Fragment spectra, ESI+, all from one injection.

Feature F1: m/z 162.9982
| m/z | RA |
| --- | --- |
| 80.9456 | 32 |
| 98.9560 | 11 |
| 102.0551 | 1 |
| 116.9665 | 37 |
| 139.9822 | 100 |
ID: Reads as inorganic or metal-containing ion. Confidence 0.80. It comes off at 4.0 min.

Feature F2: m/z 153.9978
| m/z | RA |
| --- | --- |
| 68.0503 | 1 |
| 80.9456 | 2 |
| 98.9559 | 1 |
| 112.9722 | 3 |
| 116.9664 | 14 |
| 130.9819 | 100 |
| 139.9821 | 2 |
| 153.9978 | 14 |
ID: Reads as inorganic or metal-containing ion. Confidence 0.80. It comes off at 4.0 min.

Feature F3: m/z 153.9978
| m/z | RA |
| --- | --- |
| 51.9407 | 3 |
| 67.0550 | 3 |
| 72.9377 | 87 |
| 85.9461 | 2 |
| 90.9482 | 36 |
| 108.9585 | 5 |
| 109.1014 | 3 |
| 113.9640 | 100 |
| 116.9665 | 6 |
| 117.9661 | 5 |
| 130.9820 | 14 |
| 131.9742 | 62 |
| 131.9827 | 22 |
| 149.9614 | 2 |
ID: Reads as inorganic or metal-containing ion. Confidence 0.80. It comes off at 4.0 min.

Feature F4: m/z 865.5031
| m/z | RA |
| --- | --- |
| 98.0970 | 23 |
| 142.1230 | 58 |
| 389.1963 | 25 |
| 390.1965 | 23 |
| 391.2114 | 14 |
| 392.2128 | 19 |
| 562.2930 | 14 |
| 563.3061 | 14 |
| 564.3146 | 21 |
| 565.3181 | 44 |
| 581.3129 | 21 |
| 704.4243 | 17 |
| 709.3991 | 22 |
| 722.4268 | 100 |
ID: [M+Na]+ of C43H74N2O14, probably Spiramycin, COC1C(O)CC(=O)OC(C)CC=CC=CC(OC2CCC(N(C)C)C(C)O2)C(C)CC(CC=O)C1OC1OC(C)C(OC2CC(C)(O)C(O)C(C)O2)C(N(C)C)C1O. Class: Organooxygen compounds. Confidence 0.71. It comes off at 4.0 min.
Possible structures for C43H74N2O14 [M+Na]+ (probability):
Spiramycin, COC1C(O)CC(=O)OC(C)CC=CC=CC(OC2CCC(N(C)C)C(C)O2)C(C)CC(CC=O)C1OC1OC(C)C(OC2CC(C)(O)C(O)C(C)O2)C(N(C)C)C1O, p=0.71
COC1C(O)CC(=O)OC(C)CC=CC=CC(OC2CCC(N(C)C)C(O)O2)C(C)CC(CC=O)C1OC1OC(C)C(OC2CC(C)(C)C(O)C(C)O2)C(N(C)C)C1O, p=0.04
other, p=0.25
Peak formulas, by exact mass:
m/z 704.4243 C35H62NO13+
m/z 565.3181 C22H49N2O14+
m/z 564.3146 C28H47NNaO9+
m/z 391.2114 C22H31O6+
m/z 390.1965 C14H32NO11+
m/z 389.1963 C22H29O6+
m/z 142.1230 C8H16NO+ (*C1CCC(N(C)C)C(C)O1)
m/z 98.0970 C6H12N+

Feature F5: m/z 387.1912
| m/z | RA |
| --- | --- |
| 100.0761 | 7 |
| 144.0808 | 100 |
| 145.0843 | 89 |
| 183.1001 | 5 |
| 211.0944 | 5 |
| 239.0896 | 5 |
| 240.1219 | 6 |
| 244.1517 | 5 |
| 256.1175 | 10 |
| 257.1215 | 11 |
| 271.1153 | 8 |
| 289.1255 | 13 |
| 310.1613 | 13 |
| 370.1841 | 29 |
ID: Composition C21H27N2O5+; not identified further. A better scan would help confirm this. Some main peaks are unassigned, so the spectrum may be mixed. It comes off at 4.0 min.

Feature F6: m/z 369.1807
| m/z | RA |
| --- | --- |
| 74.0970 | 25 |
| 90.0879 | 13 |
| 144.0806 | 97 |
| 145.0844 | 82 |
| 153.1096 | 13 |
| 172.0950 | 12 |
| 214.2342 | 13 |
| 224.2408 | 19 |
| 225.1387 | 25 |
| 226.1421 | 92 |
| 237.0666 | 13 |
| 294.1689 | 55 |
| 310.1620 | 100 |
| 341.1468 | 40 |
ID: Tentative composition C21H25N2O4+. It comes off at 4.0 min.

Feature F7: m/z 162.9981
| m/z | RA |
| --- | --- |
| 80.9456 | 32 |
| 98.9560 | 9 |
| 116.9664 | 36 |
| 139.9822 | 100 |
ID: Reads as inorganic or metal-containing ion. Confidence 0.80. It comes off at 4.1 min.

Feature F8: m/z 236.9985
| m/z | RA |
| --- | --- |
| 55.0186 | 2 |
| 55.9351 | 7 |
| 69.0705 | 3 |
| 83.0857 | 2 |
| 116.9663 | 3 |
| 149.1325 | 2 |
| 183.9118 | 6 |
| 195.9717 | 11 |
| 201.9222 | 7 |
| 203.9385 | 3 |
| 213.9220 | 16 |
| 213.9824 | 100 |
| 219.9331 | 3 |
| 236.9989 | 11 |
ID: Reads as inorganic or metal-containing ion. Confidence 0.80. It comes off at 4.1 min.

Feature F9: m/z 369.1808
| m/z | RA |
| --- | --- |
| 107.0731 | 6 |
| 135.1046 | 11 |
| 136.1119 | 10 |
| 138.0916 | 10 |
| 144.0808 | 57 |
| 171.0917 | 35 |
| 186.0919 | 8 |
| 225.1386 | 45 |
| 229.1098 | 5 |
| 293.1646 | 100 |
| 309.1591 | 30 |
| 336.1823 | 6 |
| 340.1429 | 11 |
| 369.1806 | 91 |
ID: C21H25N2O4+; most likely C21H24N2O4 as [M+H]+. No structure assigned. Confidence 0.86. It comes off at 4.1 min.
Possible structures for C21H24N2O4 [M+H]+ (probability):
COC(=O)C12CCC34CCCN(C=O)C3C1(CC(=O)C4)c1ccccc1N2, p=0.13
CCC12CC(O)(C(=O)OC)C3=Nc4ccccc4C34CCN(CC3OC31)C42 (in silico), p=0.08
CCC12CCCN3CC(=O)c4c(n(c5ccccc45)C(O)(C(=O)OC)C1)C32, p=0.04
other, p=0.75
Peak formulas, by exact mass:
m/z 369.1806 precursor
m/z 340.1429 C19H20N2O4+•
m/z 309.1591 C19H21N2O2+ loss of C2H4O2
m/z 293.1646 C19H21N2O+ loss of C2H4O3
m/z 225.1386 C15H17N2+
m/z 186.0919 C12H12NO+
m/z 171.0917 C11H11N2+
m/z 144.0808 C10H10N+
m/z 138.0916 C8H12NO+
m/z 136.1119 C9H14N+
m/z 135.1046 C9H13N+•

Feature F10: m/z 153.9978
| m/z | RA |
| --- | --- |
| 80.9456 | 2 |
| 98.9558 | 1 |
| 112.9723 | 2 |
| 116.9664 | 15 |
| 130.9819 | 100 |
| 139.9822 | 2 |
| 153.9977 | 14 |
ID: Reads as inorganic or metal-containing ion. Confidence 0.80. It comes off at 4.1 min.

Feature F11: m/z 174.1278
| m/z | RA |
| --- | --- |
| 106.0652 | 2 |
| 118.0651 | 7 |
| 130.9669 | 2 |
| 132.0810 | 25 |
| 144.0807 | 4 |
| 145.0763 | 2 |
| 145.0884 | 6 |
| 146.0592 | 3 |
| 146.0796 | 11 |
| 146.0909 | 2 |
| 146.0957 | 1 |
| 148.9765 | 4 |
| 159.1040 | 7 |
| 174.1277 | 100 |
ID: [M+H]+ of C12H15N, probably 2,2,4-Trimethyl-1,2-dihydroquinoline, CC1=CC(C)(C)Nc2ccccc21. Class: Quinolines and derivatives. Confidence 0.88. It comes off at 4.1 min.
Possible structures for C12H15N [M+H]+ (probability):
2,2,4-Trimethyl-1,2-dihydroquinoline, CC1=CC(C)(C)Nc2ccccc21, p=0.88
other, p=0.12
Peak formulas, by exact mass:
m/z 174.1277 precursor
m/z 159.1040 C11H13N+•
m/z 146.0957 C10H12N+ loss of C2H4
m/z 145.0884 C10H11N+•
m/z 144.0807 C10H10N+ loss of C2H6
m/z 132.0810 C9H10N+ loss of C3H6
m/z 118.0651 C8H8N+ loss of C4H8
m/z 106.0652 C7H8N+ loss of C5H8

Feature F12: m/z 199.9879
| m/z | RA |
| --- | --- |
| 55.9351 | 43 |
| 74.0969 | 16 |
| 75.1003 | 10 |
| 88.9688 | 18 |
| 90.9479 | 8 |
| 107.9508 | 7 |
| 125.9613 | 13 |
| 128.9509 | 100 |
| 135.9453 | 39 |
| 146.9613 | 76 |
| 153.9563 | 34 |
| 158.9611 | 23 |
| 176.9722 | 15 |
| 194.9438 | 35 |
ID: Reads as inorganic or metal-containing ion. Confidence 0.80. It comes off at 4.1 min.

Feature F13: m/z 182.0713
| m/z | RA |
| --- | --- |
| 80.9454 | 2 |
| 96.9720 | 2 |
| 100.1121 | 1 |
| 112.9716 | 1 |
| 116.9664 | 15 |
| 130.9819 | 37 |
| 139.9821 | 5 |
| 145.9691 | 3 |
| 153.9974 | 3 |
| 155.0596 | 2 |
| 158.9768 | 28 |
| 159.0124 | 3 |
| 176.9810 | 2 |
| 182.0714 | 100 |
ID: Reads as inorganic or metal-containing ion. Confidence 0.80. It comes off at 4.1 min.

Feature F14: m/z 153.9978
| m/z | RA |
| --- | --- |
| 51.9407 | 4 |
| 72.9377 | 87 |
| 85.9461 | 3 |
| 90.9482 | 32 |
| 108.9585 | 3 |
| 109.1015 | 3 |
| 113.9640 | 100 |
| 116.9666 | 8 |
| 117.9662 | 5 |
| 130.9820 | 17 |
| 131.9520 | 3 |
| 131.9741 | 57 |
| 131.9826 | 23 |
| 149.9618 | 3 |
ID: Reads as inorganic or metal-containing ion. Confidence 0.80. It comes off at 4.1 min.

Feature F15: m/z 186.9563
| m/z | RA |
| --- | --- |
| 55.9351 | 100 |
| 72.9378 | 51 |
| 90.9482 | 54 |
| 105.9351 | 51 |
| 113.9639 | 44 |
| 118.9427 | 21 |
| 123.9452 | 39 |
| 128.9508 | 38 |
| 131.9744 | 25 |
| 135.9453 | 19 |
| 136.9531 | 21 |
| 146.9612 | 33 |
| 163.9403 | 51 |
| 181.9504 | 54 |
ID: Reads as inorganic or metal-containing ion. Confidence 0.80. It comes off at 4.1 min.

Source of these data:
Instrument: Q Exactive HF
Preparation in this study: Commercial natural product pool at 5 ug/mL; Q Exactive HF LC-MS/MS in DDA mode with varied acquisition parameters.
Run details: material: commercial natural products pool; dose: 5 ug/mL; method: DDA, isotope exclusion off
Dataset: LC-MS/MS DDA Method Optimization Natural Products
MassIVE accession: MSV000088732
